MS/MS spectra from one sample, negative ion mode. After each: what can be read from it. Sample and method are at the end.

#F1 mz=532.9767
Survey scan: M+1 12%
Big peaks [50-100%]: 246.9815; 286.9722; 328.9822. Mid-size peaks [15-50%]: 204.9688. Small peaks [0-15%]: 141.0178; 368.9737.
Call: Likely inorganic or metal-containing ion. Confidence 0.80. RT 360 s. Energy setting: 30.

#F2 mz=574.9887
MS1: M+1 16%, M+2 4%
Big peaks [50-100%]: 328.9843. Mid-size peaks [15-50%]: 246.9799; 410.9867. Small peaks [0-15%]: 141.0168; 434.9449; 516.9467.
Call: Likely inorganic or metal-containing ion. Confidence 0.80. RT 360 s. Energy setting: 30.

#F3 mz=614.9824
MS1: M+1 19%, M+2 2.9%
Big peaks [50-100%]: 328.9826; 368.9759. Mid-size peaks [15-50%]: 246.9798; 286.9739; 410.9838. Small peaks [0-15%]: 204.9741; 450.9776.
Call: Likely inorganic or metal-containing ion. Confidence 0.80. RT 360 s. Energy setting: 30.

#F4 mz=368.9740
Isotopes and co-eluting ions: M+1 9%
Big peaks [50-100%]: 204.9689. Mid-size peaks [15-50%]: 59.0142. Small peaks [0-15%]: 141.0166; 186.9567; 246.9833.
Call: Low-mass fragments fit 59.0142 C2H3O2-. RT 360 s. Energy setting: 30.

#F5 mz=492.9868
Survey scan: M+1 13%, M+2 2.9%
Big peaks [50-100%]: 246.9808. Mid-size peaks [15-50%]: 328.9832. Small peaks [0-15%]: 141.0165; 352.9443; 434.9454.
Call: Likely inorganic or metal-containing ion. Confidence 0.80. RT 360 s. Energy setting: 30.

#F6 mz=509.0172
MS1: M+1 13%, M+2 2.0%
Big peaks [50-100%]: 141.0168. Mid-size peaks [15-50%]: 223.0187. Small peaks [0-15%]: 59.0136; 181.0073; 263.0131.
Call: Probably not a sample metabolite as such: salt cluster ion, C12H19O13Na6-. Confidence 0.65. RT 360 s. Energy setting: 30.

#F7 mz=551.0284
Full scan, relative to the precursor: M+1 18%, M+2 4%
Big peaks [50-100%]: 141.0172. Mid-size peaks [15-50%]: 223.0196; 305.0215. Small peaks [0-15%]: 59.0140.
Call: Probably not a sample metabolite as such: salt cluster ion, C14H21O14Na6-. Confidence 0.94. RT 360 s. Energy setting: 30.

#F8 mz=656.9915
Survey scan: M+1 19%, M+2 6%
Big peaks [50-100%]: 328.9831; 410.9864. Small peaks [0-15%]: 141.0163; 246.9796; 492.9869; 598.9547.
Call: Likely inorganic or metal-containing ion. Confidence 0.80. RT 360 s. Energy setting: 30.

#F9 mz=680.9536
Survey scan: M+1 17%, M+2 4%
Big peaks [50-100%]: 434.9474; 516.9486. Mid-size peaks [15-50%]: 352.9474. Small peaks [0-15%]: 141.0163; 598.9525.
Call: Likely inorganic or metal-containing ion. Confidence 0.80. RT 361 s. Energy setting: 30.

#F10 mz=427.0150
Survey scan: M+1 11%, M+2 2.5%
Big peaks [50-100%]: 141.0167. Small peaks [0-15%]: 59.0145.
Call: Probably not a sample metabolite as such: salt cluster ion, C10H16O11Na5-. Confidence 0.88. RT 361 s. Energy setting: 30.

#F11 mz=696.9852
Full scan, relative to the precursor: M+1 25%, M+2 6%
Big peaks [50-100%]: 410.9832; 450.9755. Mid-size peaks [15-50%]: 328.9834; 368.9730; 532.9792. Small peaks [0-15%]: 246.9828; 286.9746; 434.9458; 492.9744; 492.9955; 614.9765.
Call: Likely inorganic or metal-containing ion. Confidence 0.80. RT 361 s. Energy setting: 30.

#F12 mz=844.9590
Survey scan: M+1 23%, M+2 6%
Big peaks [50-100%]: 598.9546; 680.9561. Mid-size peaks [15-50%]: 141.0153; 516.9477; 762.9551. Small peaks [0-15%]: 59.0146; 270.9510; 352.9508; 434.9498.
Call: Probably not a sample metabolite as such: salt cluster ion, C18H30O22PNa6K2-. Confidence 0.92. RT 362 s. Energy setting: 30.

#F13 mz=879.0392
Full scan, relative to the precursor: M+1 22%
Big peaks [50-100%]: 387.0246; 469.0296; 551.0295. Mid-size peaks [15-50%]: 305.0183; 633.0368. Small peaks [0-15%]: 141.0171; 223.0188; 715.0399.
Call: Probably not a sample metabolite as such: salt cluster ion, C22H33O22Na10-. Confidence 0.88. RT 362 s. Energy setting: 30.

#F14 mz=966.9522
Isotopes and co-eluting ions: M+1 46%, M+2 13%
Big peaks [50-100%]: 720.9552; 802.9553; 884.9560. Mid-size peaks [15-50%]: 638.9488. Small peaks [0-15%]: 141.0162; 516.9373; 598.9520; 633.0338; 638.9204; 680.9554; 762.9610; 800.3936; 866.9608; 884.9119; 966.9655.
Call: Probably not a sample metabolite as such: salt cluster ion, C20H34O25PNa8K2-. Confidence 0.83. RT 362 s. Energy setting: 30.

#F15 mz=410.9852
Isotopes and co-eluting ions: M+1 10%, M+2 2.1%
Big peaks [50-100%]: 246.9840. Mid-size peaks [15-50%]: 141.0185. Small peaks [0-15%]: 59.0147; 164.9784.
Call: Likely inorganic or metal-containing ion. A better scan would help confirm this. Confidence 0.78. RT 362 s. Energy setting: 30.

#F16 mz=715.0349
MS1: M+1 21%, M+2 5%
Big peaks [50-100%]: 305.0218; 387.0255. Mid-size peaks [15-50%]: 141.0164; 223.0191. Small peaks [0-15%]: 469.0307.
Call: Probably not a sample metabolite as such: salt cluster ion, C18H27O18Na8-. Confidence 0.56. RT 362 s. Energy setting: 30.

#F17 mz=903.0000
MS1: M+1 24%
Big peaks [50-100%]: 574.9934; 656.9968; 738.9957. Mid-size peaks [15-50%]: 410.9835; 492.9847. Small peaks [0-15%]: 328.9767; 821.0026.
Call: Probably not a sample metabolite as such: salt cluster ion, C20H31O22F3Na8K-. Confidence 0.91. RT 362 s. Energy setting: 30.

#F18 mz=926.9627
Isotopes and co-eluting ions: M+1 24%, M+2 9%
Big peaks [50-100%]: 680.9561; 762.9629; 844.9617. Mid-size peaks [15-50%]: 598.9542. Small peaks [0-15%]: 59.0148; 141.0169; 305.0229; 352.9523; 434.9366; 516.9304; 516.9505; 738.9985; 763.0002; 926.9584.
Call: Probably not a sample metabolite as such: salt cluster ion, C20H33O24PNa7K2-. Confidence 0.91. RT 362 s. Energy setting: 30.

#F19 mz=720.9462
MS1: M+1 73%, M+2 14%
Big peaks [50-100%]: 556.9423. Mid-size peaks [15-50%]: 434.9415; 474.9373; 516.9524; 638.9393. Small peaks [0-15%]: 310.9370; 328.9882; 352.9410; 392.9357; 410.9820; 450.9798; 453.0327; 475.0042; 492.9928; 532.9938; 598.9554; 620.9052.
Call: Probably not a sample metabolite as such: salt cluster ion, C14H25O19PNa5K2-. Confidence 0.93. RT 363 s. Energy setting: 30.

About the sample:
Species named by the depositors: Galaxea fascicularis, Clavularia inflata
Instrument: ABI Sciex 6600 TripleTOF
Treatment: heat stress (33 °C)
Method: HILIC, negative mode
Time: 72 h
Material: whole coral holobiont
Project: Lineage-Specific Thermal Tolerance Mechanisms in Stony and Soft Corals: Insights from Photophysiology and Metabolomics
